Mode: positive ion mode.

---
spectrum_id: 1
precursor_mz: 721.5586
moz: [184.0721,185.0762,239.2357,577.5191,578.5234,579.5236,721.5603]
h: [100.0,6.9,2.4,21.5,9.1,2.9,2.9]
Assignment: Likely the lipid PC 31:0 (C39H78NO8P, [M+H]+). The selected precursor is its M+1 isotope peak. Observed at 576 s.

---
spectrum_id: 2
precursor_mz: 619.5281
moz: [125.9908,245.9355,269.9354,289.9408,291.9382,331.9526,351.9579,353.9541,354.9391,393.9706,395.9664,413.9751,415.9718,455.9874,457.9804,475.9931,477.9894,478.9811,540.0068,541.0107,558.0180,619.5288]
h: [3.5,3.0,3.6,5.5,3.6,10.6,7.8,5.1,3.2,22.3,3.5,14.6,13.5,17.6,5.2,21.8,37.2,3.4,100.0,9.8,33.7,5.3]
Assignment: Composition C39H71O5+; not identified further. Much of the strong signal is not assigned to this ion. Observed at 647 s.

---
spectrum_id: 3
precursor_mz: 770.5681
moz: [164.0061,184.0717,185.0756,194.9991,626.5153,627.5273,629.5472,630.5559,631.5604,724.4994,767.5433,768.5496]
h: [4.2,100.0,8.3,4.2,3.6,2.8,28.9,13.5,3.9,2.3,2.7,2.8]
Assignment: Composition C43H81NO8P+; not identified further. Observed at 599 s.

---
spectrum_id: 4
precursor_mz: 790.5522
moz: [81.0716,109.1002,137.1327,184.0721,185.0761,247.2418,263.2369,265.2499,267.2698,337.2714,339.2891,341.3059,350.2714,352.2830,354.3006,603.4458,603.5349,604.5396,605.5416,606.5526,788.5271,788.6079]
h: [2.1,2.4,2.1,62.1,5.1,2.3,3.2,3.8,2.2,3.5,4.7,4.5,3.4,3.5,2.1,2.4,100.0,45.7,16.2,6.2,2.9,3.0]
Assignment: Tentatively the lipid PS 36:2 (C42H78NO10P, [M+H]+). The selected precursor is its M+2 isotope peak. Observed at 593 s.

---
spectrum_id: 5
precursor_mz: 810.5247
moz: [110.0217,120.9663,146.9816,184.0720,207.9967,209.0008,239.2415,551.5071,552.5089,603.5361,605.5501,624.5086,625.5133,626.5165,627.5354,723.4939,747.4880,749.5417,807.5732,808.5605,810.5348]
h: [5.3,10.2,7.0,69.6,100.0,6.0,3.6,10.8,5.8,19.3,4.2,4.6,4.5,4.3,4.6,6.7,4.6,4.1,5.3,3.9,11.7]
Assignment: C42H78NNaO10P+; most likely C42H78NO10P as [M+Na]+. No structure assigned. Observed at 600 s.
Fragment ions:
  810.5348 = precursor
  626.5165 = C40H68NO4+
  552.5089 = C36H67NNaO+
  207.9967 = C3H8NNaO6P+
  184.0720 = C10H11NNaO+
  146.9816 = C2H5NaO4P+
  110.0217 = C3H5NNaO2+

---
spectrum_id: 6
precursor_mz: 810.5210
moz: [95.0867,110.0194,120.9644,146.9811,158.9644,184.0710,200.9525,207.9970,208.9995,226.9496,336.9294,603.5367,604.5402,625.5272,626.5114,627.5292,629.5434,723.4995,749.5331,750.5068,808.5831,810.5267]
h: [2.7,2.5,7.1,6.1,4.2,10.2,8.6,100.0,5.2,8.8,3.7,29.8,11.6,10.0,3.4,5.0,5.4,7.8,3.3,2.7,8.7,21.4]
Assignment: Tentatively the lipid PS 36:2 (C42H78NO10P, [M+Na]+). Another ion of the same compound would help confirm this. Observed at 789 s.
Fragment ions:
  810.5267 = precursor
  625.5272 = C36H75NaO4P+
  603.5367 = C39H71O4+
  207.9970 = C3H8NNaO6P+
  146.9811 = C2H5NaO4P+

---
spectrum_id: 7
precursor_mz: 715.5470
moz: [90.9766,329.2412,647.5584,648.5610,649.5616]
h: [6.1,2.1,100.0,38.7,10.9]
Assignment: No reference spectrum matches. Candidate ion formulas, none certain: C41H80O5PS+, score 0.12. Observed at 754 s.

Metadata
Mass spectrometer: maXis
Run type: blank
Method: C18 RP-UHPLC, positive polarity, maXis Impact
Project: GFOP - Food - Plate18 fermentedLQ
Keywords: Global FoodOmics, GFOP, food, fermented, liquid, beverage
